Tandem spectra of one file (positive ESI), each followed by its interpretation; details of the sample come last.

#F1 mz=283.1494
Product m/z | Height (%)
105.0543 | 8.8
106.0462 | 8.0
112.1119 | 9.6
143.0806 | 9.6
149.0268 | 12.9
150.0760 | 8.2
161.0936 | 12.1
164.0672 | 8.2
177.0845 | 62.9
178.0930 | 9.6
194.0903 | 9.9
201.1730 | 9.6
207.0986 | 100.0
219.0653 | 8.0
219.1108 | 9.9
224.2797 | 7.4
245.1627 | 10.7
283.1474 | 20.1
Ion formula probably C11H19N6O3+. May be an in-source fragment. (p = 0.65). Retention time: 4.6 min.
Fragment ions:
105.0543: C4H9O3+
112.1119: C7H14N+
143.0806: C6H11N2O2+
150.0760: C6H8N5+
161.0936: C9H11N3+•
194.0903: C9H12N3O2+ loss of C2H7N3O
207.0986: C10H13N3O2+•
283.1474: precursor

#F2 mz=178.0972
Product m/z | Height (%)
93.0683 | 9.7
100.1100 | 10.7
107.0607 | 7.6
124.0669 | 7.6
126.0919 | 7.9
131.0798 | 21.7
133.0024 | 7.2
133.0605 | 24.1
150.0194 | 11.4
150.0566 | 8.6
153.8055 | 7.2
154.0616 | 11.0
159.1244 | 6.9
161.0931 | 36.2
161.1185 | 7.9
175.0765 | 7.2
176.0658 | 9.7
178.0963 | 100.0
Ion formula probably C9H12N3O+. Retention time: 4.8 min.

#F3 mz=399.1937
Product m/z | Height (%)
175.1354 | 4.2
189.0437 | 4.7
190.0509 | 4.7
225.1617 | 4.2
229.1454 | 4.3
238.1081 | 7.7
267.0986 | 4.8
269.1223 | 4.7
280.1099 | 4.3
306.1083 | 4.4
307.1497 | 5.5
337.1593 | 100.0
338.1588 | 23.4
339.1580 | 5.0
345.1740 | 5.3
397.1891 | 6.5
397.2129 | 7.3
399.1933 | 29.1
Ion formula probably C14H28N6NaO6+. This ion alone may not settle the call. Retention time: 4.6 min.

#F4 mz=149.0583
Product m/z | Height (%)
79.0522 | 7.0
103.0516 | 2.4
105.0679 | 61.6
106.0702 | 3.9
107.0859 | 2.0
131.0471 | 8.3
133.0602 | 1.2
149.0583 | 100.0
C9H9O2+; most likely C9H8O2 as [M+H]+. No structure assigned. Retention time: 5.0 min.

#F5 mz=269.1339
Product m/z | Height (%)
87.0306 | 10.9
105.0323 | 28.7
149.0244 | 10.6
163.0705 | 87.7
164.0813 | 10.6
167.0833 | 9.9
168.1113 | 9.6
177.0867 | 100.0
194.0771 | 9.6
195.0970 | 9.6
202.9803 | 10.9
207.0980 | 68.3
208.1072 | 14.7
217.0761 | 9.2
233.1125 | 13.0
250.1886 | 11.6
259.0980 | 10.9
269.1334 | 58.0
Ion formula probably C10H17N6O3+. May be an in-source fragment. (p = 0.87). Retention time: 4.6 min.
Fragment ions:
163.0705: C6H7N6+
164.0813: C8H10N3O+
168.1113: C8H14N3O+
177.0867: C7H9N6+ loss of C3H8O3
195.0970: C7H11N6O+ loss of C3H6O2
207.0980: C8H11N6O+ loss of C2H6O2
233.1125: C10H13N6O+ loss of 2 H2O
269.1334: precursor

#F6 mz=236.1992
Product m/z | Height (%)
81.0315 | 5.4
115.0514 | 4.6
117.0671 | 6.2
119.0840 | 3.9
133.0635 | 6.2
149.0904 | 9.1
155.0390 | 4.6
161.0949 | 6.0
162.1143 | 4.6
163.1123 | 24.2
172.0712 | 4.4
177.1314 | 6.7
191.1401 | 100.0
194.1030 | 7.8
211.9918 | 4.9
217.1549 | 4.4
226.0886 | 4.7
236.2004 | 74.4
Composition C15H26NO+; not identified further. This scan alone may not settle the call. Much of the strong signal is not assigned to this ion. Retention time: 5.1 min.

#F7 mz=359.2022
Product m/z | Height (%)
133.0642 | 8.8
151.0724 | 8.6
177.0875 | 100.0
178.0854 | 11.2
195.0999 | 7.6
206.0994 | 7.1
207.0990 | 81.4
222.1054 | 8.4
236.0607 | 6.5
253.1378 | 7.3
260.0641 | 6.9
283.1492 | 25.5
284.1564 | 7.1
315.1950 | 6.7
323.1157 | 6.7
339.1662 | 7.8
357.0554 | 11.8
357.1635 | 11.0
Ion formula probably C14H27N6O5+. (p = 0.64). Retention time: 4.9 min.
Fragment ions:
133.0642: C9H9O+
177.0875: C7H9N6+
178.0854: C10H12NO2+
207.0990: C10H13N3O2+•
253.1378: C10H17N6O2+
283.1492: C11H19N6O3+ loss of C3H8O2
Possible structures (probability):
0.19 COCN(CO)c1nc(N(COC)COC)nc(N(COC)COC)n1 as [M+H-H2O]+
0.06 C=CN(COC)c1nc(N(CO)CCO)nc(N(COC)COC)n1 as [M+H]+
0.75 other

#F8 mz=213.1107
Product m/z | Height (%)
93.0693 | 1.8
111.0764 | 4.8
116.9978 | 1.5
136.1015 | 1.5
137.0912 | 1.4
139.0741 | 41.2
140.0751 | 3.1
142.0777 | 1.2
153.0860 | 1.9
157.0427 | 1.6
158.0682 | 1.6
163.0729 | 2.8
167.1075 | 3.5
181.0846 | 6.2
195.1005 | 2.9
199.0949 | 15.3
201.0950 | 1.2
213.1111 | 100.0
Ion formula probably C11H17O4+. This scan alone may not settle the call. (p = 0.76). Retention time: 4.8 min.
Fragment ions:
93.0693: C7H9+
139.0741: C8H11O2+ loss of C3H6O2
181.0846: C10H13O3+ loss of CH4O
195.1005: C11H15O3+ loss of H2O
199.0949: C10H15O4+ loss of CH2
213.1111: precursor

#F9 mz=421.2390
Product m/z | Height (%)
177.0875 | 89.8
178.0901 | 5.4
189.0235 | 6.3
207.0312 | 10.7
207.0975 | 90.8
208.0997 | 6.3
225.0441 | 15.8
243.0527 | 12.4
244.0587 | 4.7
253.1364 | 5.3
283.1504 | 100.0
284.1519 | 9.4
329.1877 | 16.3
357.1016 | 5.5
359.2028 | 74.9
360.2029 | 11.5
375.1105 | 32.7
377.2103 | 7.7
[M+H]+ of C16H32N6O7, probably COCOCN(COC)c1nc(N(COC)COC)nc(N(COC)COC)n1. Class: Organonitrogen compounds. (p = 0.72). Retention time: 5.2 min.
Fragment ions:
177.0875: C7H9N6+
189.0235: C4H5N4O5+
207.0975: C8H11N6O+
283.1504: C13H21N3O4+•
377.2103: C14H29N6O6+ loss of C2H4O
Possible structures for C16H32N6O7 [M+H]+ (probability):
0.72 COCOCN(COC)c1nc(N(COC)COC)nc(N(COC)COC)n1
0.28 other

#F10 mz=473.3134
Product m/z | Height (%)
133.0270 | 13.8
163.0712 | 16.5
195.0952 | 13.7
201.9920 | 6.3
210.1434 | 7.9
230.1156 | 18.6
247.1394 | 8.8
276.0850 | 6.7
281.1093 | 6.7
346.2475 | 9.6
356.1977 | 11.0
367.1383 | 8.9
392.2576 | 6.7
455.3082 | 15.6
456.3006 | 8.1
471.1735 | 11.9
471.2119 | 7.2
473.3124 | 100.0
Not annotated. Retention time: 4.8 min.

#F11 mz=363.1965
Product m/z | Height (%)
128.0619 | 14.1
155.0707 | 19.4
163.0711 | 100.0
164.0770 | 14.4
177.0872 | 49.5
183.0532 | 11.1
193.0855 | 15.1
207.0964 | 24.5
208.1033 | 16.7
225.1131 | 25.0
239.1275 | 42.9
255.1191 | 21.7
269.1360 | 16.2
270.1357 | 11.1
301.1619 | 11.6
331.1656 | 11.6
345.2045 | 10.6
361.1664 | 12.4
C13H27N6O6+; most likely C13H26N6O6 as [M+H]+. No structure assigned. Class: Organonitrogen compounds. This scan alone may not settle the call. (p = 0.90). Retention time: 4.7 min.
Fragment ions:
177.0872: C7H9N6+
183.0532: C11H7N2O+
207.0964: C7H15N2O5+
208.1033: C5H14N5O4+
255.1191: C11H17N3O4+•
269.1360: C12H19N3O4+•
Possible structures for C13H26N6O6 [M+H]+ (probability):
0.42 COCN(CO)c1nc(N(CO)COC)nc(N(COC)COC)n1
0.08 COCN(COC)c1nc(N(CO)CO)nc(N(COC)COC)n1
0.03 COCN(CO)c1nc(N(COC)COC)nc(N(CO)C(C)O)n1
0.47 other

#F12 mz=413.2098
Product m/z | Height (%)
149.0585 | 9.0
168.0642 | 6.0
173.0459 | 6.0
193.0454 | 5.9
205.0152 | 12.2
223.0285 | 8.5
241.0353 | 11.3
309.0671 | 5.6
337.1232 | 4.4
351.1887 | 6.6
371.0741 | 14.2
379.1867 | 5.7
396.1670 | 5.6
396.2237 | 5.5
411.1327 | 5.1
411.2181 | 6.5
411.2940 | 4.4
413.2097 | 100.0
Ion formula probably C15H30N6NaO6+. This ion alone may not settle the call. Retention time: 5.0 min.

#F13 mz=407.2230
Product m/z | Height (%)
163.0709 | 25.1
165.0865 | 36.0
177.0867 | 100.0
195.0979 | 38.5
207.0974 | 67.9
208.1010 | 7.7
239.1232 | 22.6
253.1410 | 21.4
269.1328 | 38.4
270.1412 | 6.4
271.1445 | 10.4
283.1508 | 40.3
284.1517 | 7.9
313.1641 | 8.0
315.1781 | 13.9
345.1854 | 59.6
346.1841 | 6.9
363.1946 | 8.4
Ion formula probably C15H31N6O7+. (p = 0.63). Retention time: 4.7 min.
Fragment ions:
177.0867: C7H9N6+
195.0979: C7H11N6O+
207.0974: C8H11N6O+
269.1328: C9H21N2O7+
283.1508: C13H21N3O4+•
345.1854: C13H25N6O5+ loss of C2H6O2
363.1946: C13H27N6O6+ loss of C2H4O
Possible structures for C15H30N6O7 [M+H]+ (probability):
0.26 COCOCN(COC)c1nc(N(CO)COC)nc(N(COC)COC)n1
0.74 other

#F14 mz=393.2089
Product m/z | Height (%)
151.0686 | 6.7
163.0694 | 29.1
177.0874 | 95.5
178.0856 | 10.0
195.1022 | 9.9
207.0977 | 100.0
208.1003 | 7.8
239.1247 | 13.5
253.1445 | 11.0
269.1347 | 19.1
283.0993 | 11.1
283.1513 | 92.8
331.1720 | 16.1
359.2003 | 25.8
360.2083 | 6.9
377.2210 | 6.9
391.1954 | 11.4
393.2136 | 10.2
Candidate ion formulas, none certain: C16H34NaO9+, score 0.14. Retention time: 4.8 min.

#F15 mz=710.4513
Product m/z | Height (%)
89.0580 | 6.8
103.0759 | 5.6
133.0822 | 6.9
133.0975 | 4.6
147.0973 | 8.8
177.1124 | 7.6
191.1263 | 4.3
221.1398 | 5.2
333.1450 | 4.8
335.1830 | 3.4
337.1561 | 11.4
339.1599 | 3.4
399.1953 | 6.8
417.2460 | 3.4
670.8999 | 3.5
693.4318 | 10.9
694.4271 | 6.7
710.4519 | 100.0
Ion formula probably C31H68NO16+. This scan alone may not settle the call. Retention time: 4.6 min.

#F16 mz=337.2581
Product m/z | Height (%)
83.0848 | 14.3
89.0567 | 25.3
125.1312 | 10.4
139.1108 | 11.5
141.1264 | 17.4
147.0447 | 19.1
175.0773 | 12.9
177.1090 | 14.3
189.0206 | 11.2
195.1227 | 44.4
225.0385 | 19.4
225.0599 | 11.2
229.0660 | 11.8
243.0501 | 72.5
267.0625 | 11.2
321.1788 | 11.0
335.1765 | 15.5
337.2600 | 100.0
By mass alone: 125.1312 C9H17+, 83.0848 C6H11+. Retention time: 5.3 min.

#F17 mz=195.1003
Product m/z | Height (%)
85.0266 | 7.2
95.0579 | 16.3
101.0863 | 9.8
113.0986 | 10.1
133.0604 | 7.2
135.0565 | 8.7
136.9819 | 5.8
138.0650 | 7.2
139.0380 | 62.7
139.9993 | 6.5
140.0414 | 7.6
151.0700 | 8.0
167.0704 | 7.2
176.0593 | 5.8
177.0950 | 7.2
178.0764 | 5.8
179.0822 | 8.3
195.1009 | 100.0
Precursor loses C4H8 to 139.0380. By mass alone: 139.0380 C7H7O3+, 138.0650 C6H8N3O+. Retention time: 5.3 min.

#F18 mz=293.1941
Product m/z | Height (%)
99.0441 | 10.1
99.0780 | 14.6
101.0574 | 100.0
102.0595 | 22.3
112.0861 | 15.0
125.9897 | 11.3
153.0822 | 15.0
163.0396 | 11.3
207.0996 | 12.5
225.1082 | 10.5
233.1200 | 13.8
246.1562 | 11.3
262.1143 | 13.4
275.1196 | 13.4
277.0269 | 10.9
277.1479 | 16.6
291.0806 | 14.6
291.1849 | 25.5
By mass alone: 112.0861 C5H10N3+. Retention time: 4.8 min.

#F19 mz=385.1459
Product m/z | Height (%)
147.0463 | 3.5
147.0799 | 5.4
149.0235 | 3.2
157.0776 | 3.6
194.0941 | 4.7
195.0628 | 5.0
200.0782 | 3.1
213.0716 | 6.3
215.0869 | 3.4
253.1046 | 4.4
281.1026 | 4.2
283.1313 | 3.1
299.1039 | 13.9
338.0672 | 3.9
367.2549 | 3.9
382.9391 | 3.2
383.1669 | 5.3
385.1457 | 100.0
Ion formula probably C16H26NaO9+. Retention time: 4.8 min.

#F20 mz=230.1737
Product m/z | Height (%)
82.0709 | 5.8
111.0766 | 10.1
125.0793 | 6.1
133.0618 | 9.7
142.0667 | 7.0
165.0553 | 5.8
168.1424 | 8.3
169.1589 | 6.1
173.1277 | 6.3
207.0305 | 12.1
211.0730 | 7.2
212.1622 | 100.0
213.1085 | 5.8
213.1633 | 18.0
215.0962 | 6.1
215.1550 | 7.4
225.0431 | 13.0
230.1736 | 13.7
Composition C12H24NO3+; not identified further. This scan alone may not settle the call. (p = 0.97). Retention time: 5.2 min.
Fragment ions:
212.1622: C12H22NO2+ loss of H2O
230.1736: precursor

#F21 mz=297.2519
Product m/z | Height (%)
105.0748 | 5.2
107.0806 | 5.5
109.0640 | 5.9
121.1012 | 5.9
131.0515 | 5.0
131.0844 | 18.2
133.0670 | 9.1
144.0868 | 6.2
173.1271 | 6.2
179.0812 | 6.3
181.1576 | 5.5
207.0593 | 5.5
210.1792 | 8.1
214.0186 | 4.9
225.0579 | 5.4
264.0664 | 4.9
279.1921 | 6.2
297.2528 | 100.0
By mass alone: 109.0640 C7H9O+, 107.0806 C3H11N2O2+. Retention time: 4.8 min.

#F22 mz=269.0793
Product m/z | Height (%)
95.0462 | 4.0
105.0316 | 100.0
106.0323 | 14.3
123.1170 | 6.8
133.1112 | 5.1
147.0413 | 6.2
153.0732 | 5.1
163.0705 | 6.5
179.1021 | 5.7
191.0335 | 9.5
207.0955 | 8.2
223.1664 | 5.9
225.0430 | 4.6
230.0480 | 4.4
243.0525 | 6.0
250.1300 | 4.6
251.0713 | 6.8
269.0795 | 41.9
Ion formula probably C16H13O4+. This scan alone may not settle the call. Much of the strong signal is not assigned to this ion. Retention time: 5.3 min.

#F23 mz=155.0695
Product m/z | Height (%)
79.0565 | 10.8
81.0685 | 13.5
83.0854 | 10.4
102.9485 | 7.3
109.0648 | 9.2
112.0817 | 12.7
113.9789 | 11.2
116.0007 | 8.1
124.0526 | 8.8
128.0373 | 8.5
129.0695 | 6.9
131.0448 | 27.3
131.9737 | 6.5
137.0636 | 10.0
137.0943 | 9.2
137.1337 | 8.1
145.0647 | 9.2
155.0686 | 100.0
Precursor loses C2H2O3 to 81.0685. By mass alone: 83.0854 C6H11+. Retention time: 4.7 min.

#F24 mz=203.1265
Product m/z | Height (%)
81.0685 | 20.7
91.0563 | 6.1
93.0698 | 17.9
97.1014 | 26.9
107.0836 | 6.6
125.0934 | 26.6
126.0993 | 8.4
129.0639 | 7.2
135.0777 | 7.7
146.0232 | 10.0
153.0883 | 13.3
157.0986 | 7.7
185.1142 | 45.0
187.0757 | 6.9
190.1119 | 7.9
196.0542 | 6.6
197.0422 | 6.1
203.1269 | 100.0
Composition C10H19O4+; not identified further. This scan alone may not settle the call. Retention time: 5.2 min.

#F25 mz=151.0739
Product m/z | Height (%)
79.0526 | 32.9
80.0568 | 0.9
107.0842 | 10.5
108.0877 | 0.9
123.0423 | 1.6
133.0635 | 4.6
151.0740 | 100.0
C9H11O2+; most likely C9H10O2 as [M+H]+. No structure assigned. Retention time: 5.4 min.

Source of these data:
Species named by the depositors: Sediment community
Instrument: maXis
Study design: Standards and controls accompanying a study of the metabolome of Belizean sediment. The runs include pure compound standards, a resin blank and sediment extracts made with different solvents.
Extract: ethyl acetate
Material: sediment extract
Method: maXis
Project: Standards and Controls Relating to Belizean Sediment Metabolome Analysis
